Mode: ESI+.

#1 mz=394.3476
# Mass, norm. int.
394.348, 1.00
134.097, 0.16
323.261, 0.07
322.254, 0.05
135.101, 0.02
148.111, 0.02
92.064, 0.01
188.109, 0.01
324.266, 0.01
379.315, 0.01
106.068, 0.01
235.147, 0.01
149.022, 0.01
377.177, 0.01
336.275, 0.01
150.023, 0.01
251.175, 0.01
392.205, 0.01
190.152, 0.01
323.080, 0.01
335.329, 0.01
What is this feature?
[M+H]+ of C28H43N; best candidate, uncertain: DODPA, CC(C)(C)CC(C)(C)c1ccc(Nc2ccc(C(C)(C)CC(C)(C)C)cc2)cc1. A better scan would help confirm this. Confidence 0.70. Elutes at 11.3 min.
Annotated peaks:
- 134.097: C9H12N+
- 148.111: C10H14N+
- 322.254: C23H32N+
- 394.348: C28H44N+ precursor
Possible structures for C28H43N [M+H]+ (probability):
- DODPA, CC(C)(C)CC(C)(C)c1ccc(Nc2ccc(C(C)(C)CC(C)(C)C)cc2)cc1 70%
- other 30%

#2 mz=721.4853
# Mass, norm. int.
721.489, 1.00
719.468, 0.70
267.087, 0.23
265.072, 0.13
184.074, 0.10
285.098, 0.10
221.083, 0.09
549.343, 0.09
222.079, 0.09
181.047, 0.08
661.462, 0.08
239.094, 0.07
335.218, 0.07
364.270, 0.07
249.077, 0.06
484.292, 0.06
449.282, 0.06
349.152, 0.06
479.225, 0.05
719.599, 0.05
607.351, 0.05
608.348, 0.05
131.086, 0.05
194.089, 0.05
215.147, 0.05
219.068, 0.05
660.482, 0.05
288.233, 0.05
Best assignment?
Mass differences fit C2H4O2 to 661.462. Low-mass fragments fit 131.086 C10H11+. Elutes at 11.3 min.

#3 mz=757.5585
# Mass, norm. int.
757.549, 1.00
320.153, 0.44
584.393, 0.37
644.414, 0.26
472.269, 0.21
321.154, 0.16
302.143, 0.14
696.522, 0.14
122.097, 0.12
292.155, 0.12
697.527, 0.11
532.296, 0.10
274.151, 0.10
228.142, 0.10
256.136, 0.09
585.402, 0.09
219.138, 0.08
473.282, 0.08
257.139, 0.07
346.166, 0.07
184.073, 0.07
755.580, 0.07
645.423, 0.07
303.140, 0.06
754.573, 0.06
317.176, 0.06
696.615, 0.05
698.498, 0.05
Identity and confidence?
Low-mass fragments fit 122.097 C8H12N+. Elutes at 11.8 min.

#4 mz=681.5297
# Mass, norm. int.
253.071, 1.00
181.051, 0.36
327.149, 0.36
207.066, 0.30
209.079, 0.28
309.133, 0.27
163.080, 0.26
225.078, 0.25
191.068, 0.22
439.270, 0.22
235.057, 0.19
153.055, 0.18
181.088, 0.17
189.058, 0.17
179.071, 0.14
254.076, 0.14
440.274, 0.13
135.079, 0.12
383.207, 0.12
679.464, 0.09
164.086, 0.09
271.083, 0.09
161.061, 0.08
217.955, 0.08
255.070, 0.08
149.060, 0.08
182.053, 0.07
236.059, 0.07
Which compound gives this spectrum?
Best ion formula, uncertain: C40H73O8+. Confidence 0.51. Elutes at 12.6 min.
Annotated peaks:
- 149.060: C9H9O2+
- 153.055: C8H9O3+
- 161.061: C10H9O2+
- 179.071: C10H11O3+
- 181.051: C9H9O4+
- 181.088: C10H13O3+
- 207.066: C11H11O4+
- 225.078: C11H13O5+
- 253.071: C12H13O6+
- 271.083: C12H15O7+
- 309.133: C16H21O6+
- 383.207: C20H31O7+
- 439.270: C24H39O7+

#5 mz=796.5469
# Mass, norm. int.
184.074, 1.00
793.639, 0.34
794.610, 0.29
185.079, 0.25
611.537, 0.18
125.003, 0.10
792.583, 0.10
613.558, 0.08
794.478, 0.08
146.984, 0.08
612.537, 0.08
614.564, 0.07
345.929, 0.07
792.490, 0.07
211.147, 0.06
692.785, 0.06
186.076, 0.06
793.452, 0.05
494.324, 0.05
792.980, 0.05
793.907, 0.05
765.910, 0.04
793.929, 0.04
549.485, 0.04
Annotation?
Ion C44H79NO9P+, likely [M+H]+ of C44H78NO9P; structure open. Likely class: Glycerophospholipids. Confidence 0.83. Elutes at 14.2 min.
Annotated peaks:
- 146.984: C4H4O4P+
- 184.074: C5H15NO4P+
- 494.324: C24H49NO7P+
- 612.537: C40H70NO3+
- 613.558: C41H73O3+

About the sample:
Sample origin: Tunicata
Acquired on: Bruker Maxis qTOF
Study design: Extracts of South African tunicates were profiled by LC-MS/MS for molecular networking. The runs are individual collected specimens with no designed comparison.
Preparation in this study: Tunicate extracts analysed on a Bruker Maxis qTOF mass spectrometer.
Method: Bruker Maxis qTOF
Setting: South Africa marine collection
Material: tunicate extract
Study: South African Tunicate Collection
